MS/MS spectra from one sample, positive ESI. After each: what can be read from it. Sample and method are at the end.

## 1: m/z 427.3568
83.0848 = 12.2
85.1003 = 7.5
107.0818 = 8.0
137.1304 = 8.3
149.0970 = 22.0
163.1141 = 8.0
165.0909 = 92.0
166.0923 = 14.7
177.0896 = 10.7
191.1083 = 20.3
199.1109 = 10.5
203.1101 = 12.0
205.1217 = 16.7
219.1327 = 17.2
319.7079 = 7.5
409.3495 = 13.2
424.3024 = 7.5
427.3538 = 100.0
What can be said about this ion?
Formula candidates: C29H47O2+ (32% of fragment height). Assuming C29H47O2+: fragment formulas: 205.1217 C13H17O2+, 199.1109 C14H15O+, 165.0909 C10H13O2+, 149.0970 C10H13O+, 85.1003 C6H13+, 83.0848 C6H11+. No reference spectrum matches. It comes off at 450 s.

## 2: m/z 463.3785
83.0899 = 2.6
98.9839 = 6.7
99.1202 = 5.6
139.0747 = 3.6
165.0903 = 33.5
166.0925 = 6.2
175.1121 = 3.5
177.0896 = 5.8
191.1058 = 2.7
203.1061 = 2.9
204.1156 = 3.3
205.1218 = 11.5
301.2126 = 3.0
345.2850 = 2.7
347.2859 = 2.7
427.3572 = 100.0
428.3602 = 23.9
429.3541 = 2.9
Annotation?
Tentatively Cc1c(C)c2c(c(C)c1O)CCC(C)(CCCC(C)CCCC(C)(O)CCCC(C)(C)O)O2 or a related isomer (C29H50O4, [M+H]+). Class: Prenol lipids. Estimated probability 0.51. It comes off at 450 s.
Candidates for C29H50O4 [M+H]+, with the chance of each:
- Cc1c(C)c2c(c(C)c1O)CCC(C)(CCCC(C)CCCC(C)(O)CCCC(C)(C)O)O2: 0.37
- CC1=C(C)C(=O)C(CCC(C)(O)CCCC(C)CCCC(C)CCCC(C)(C)O)=C(C)C1=O: 0.10
- Cc1c(C)c2c(c(C)c1O)CCC(C)(CCCC(C)CC(O)CC(C)CCCC(C)(C)O)O2: 0.09
- Cc1c(C)c2c(c(C)c1O)CC(O)C(C)(CCCC(C)CCCC(C)CCCC(C)CO)O2 (in silico): 0.04
- other: 0.40
Peaks:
- 427.3572 = C29H47O2+ (loss of 2 H2O)
- 205.1218 = C13H17O2+
- 165.0903 = C10H13O2+

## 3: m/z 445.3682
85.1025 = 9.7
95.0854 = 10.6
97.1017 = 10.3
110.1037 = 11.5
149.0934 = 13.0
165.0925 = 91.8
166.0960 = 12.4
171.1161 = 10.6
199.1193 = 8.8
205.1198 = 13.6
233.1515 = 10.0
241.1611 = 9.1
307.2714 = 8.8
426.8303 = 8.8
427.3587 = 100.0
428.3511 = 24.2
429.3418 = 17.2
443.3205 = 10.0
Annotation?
Composition C29H49O3+; not identified further. It comes off at 451 s.

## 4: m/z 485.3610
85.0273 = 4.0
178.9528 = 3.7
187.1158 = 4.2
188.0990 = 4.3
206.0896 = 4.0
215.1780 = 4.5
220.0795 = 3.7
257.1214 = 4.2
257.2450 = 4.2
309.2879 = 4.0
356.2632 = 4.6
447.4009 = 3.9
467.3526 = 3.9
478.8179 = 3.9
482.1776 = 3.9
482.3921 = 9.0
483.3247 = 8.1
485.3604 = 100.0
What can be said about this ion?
Best ion formula, uncertain: C31H49O4+. This scan alone may not settle the call. It comes off at 451 s.

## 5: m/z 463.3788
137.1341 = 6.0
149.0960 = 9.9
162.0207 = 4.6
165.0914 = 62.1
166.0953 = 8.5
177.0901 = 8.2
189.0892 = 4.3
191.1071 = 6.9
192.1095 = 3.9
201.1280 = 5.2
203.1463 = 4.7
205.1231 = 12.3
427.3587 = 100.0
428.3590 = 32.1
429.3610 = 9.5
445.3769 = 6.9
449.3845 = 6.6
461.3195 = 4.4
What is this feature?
Composition C29H51O4+; not identified further. This scan alone may not settle the call. Estimated probability 0.92. It comes off at 451 s.
Peaks:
- 427.3587 = C29H47O2+ (loss of 2 H2O)
- 205.1231 = C13H17O2+
- 201.1280 = C14H17O+
- 191.1071 = C12H15O2+
- 177.0901 = C11H13O2+
- 165.0914 = C10H13O2+
- 149.0960 = C10H13O+

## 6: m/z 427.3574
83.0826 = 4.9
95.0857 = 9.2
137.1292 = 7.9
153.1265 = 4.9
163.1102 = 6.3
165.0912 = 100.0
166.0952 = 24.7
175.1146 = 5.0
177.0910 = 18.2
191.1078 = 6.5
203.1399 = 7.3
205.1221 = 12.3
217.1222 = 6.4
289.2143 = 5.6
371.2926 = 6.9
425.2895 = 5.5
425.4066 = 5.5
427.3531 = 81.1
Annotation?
Small ions: 165.0912 C10H13O2+, 95.0857 C7H11+. Formula candidates: C29H47O2+ (41% of fragment height). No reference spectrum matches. It comes off at 451 s.

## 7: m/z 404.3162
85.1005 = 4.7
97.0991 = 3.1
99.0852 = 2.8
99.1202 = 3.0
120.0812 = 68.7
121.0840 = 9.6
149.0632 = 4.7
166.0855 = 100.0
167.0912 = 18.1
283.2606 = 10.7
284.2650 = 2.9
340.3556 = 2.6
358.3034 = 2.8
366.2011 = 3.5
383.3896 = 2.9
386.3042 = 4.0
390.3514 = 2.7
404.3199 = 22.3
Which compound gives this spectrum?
Tentatively Phe-C16:0, CCCCCCCCCCCCCCCC(=O)NC(Cc1ccccc1)C(=O)O or a related isomer (C25H41NO3, [M+H]+). This scan alone may not settle the call. Estimated probability 0.69. It comes off at 453 s.
Candidates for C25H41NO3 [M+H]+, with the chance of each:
- Phe-C16:0, CCCCCCCCCCCCCCCC(=O)NC(Cc1ccccc1)C(=O)O: 0.39
- other: 0.61
Peaks:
- 404.3199 = C25H42NO3+ precursor
- 386.3042 = C25H40NO2+ (loss of H2O)
- 166.0855 = C9H12NO2+
- 120.0812 = C8H10N+
- 85.1005 = C6H13+

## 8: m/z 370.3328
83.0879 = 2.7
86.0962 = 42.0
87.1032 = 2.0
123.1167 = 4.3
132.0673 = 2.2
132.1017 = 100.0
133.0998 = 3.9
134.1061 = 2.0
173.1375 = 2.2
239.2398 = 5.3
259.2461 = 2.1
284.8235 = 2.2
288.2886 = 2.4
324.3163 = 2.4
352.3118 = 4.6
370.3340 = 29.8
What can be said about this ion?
Composition C22H44NO3+; not identified further. This scan alone may not settle the call. Estimated probability 0.98. It comes off at 454 s.
Peaks:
- 370.3340 = C22H44NO3+ precursor
- 132.1017 = C6H14NO2+
- 123.1167 = C9H15+
- 86.0962 = C5H12N+

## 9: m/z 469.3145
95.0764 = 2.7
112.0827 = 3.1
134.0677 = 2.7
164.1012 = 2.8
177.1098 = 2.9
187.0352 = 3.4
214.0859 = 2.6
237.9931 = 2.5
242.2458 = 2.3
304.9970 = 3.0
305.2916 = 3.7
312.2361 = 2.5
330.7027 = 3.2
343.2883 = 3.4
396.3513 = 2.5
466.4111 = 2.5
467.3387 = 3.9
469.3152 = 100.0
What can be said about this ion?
Best ion formula, uncertain: C26H45O7+. This scan alone may not settle the call. It comes off at 454 s.

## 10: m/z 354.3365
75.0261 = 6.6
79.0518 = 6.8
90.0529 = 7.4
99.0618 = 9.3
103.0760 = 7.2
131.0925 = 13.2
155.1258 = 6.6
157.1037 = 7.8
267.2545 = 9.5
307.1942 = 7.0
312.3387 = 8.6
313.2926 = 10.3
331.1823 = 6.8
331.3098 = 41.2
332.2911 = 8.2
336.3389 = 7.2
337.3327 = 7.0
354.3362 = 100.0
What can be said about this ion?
Best ion formula, uncertain: C22H44NO2+. It comes off at 455 s.

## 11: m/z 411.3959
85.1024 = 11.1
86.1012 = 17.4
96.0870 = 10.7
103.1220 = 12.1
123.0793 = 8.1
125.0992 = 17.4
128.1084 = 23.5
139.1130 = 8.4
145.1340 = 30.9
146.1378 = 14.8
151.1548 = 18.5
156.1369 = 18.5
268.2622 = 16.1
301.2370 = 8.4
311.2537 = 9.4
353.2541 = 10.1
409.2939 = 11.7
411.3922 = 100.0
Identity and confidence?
Best ion formula, uncertain: C25H51N2O2+. This scan alone may not settle the call. It comes off at 456 s.

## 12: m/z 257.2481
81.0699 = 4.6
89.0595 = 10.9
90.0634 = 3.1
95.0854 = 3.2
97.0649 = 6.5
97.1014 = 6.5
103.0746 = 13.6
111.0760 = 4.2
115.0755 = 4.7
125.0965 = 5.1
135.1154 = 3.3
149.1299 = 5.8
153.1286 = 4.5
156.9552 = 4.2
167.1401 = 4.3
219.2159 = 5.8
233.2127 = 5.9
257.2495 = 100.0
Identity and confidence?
Small ions: 115.0755 C6H11O2+, 97.1014 C7H13+, 89.0595 C4H9O2+. Possible markers: 89.0595 (polyethylene glycol unit). No confident formula. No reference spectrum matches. It comes off at 459 s.

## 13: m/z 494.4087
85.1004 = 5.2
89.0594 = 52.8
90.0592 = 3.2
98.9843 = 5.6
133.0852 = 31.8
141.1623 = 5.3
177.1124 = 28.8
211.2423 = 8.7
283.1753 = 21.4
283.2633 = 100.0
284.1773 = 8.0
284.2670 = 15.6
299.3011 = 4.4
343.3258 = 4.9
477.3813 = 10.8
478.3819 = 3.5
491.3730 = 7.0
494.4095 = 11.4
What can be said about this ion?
Mass differences fit NH3 to 477.3813. Small ions: 89.0594 C4H9O2+. Possible markers: 89.0594 (polyethylene glycol unit). No confident formula. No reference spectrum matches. It comes off at 459 s.

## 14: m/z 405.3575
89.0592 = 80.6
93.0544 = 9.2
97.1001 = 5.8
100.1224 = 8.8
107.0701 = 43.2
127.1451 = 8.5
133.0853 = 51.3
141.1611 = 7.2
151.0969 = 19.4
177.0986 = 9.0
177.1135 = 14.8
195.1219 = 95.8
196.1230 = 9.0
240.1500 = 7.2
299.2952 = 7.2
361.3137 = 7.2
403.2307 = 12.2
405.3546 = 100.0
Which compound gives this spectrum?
Formula candidates: C23H49O5+ (54% of fragment height). The first would be C23H48O5 as [M+H]+. Assuming C23H49O5+: fragments: 299.2952 C19H39O2+, 195.1219 C8H19O5+, 151.0969 C6H15O4+, 107.0701 C4H11O3+, 93.0544 C3H9O3+. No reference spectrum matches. It comes off at 463 s.

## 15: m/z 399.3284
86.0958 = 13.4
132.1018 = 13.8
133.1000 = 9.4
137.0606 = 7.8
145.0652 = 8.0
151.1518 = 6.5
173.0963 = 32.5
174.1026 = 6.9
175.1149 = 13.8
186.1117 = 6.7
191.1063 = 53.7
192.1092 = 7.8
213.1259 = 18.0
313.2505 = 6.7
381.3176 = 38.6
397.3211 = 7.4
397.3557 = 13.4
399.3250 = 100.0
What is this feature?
Mass differences fit H2O to 381.3176. Small ions: 132.1018 C6H14NO2+, 86.0958 C5H12N+. Possible markers: 86.0958 (leucine or isoleucine immonium). No confident formula. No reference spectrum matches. It comes off at 464 s.

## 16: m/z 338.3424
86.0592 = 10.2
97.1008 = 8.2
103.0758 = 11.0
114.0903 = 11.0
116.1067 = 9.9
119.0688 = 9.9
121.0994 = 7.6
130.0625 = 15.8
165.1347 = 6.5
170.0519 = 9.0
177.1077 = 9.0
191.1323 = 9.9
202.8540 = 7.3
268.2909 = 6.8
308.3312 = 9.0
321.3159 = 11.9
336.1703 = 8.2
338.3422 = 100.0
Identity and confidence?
Ion C22H44NO+, likely [M+H]+ of C22H43NO; structure open. It comes off at 465 s.

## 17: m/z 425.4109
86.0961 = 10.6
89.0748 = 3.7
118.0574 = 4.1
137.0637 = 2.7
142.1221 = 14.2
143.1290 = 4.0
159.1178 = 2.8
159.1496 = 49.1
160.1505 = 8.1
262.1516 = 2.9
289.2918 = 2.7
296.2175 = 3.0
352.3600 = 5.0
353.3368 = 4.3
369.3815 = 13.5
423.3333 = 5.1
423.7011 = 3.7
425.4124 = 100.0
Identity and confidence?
Best ion formula, uncertain: C26H53N2O2+. Estimated probability 0.59. It comes off at 466 s.
Peaks:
- 425.4124 = C26H53N2O2+ precursor
- 159.1496 = C8H19N2O+
- 142.1221 = C8H16NO+
- 86.0961 = C5H12N+

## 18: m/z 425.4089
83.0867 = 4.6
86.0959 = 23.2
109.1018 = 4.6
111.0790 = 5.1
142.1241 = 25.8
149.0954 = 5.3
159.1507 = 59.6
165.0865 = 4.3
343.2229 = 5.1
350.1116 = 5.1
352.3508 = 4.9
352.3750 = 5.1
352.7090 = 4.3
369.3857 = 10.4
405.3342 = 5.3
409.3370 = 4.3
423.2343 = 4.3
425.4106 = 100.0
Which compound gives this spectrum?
Small ions: 86.0959 C5H12N+. Possible markers: 86.0959 (leucine or isoleucine immonium). No confident formula. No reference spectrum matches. It comes off at 467 s.

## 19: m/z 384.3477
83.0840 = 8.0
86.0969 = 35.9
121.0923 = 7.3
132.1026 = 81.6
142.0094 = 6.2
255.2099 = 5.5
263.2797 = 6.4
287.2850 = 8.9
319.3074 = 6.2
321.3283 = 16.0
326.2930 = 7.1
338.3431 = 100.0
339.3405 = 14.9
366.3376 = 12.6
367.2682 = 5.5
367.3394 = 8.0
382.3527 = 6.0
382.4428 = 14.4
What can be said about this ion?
Ion C23H46NO3+, likely [M+H]+ of C23H45NO3; structure open. It comes off at 467 s.

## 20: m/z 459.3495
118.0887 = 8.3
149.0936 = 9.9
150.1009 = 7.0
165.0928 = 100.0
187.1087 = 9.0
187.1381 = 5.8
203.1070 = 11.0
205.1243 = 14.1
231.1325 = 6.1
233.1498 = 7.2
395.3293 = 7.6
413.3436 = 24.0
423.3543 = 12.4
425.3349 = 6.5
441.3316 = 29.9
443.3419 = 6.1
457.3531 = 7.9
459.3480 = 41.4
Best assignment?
Best ion formula, uncertain: C29H47O4+. This scan alone may not settle the call. Much of the strong signal is not assigned to this ion. It comes off at 468 s.

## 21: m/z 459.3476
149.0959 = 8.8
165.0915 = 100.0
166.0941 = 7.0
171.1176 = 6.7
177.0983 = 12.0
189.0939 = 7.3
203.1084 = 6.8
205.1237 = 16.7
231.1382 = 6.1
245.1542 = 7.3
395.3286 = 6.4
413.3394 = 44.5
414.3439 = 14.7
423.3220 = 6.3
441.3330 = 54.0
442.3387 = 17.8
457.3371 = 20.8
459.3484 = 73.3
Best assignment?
Composition C29H47O4+; not identified further. This scan alone may not settle the call. Estimated probability 0.93. It comes off at 469 s.
Peaks:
- 459.3484 = C29H47O4+ precursor
- 413.3394 = C28H45O2+ (loss of CH2O2)
- 245.1542 = C16H21O2+
- 231.1382 = C15H19O2+
- 171.1176 = C13H15+
- 165.0915 = C10H13O2+
- 149.0959 = C10H13O+

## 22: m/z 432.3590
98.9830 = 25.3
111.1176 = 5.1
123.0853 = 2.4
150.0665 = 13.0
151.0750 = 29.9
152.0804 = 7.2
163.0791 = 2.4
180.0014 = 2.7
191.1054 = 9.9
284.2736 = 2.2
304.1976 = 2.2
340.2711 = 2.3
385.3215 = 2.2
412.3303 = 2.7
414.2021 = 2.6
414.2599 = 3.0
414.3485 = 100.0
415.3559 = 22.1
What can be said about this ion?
Best ion formula, uncertain: C26H46N3O2+. This scan alone may not settle the call. Estimated probability 0.81. It comes off at 471 s.
Peaks:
- 415.3559 = C26H45N3O+•
- 414.3485 = C26H44N3O+ (loss of H2O)
- 151.0750 = C9H11O2+
- 150.0665 = C7H8N3O+
- 111.1176 = C8H15+

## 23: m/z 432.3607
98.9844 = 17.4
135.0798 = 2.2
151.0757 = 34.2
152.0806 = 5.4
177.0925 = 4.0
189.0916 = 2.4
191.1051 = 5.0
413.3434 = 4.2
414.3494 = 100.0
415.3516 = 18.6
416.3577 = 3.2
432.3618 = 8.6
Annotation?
Best ion formula, uncertain: C26H46N3O2+. This scan alone may not settle the call. Estimated probability 0.71. It comes off at 472 s.
Peaks:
- 432.3618 = C26H46N3O2+ precursor
- 414.3494 = C26H44N3O+ (loss of H2O)
- 151.0757 = C9H11O2+

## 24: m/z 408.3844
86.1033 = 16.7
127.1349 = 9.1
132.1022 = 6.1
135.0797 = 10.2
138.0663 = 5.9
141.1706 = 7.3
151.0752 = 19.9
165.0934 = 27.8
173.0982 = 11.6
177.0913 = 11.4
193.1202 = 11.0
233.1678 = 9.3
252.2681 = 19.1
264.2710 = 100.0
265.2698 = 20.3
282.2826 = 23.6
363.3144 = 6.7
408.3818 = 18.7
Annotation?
Best ion formula, uncertain: C26H50NO2+. It comes off at 472 s.

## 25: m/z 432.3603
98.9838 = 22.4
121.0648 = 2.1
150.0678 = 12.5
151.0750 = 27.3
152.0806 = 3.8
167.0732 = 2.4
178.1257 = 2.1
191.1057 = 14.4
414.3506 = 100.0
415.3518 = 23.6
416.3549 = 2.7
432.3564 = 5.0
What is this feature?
Best ion formula, uncertain: C26H46N3O2+. This scan alone may not settle the call. It comes off at 473 s.

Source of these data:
Sample origin: Homo sapiens
MS platform: maXis
Study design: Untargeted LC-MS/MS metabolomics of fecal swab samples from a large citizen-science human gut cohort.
Clinical group: unhealthy (not otherwise specified)
Extract: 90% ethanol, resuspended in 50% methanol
Material: feces
Title: AmericanGut3K dataset
